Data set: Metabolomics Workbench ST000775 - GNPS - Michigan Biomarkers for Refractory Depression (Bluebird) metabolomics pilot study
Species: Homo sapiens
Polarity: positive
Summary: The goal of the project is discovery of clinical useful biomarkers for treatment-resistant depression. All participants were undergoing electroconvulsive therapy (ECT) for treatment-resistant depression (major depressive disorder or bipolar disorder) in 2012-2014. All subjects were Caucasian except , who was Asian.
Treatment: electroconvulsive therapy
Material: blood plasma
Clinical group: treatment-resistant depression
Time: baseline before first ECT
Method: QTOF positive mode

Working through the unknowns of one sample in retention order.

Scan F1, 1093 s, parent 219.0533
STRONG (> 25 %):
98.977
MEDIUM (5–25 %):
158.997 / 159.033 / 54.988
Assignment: Reads as metal adduct ion.

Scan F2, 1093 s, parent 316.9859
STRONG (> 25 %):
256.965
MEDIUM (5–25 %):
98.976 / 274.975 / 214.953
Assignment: Reads as inorganic or metal-containing ion.

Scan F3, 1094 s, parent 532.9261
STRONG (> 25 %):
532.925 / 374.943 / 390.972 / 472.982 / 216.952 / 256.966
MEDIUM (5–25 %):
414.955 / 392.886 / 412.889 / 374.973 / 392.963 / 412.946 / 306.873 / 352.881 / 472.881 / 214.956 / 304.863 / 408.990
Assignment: Reads as inorganic or metal-containing ion.
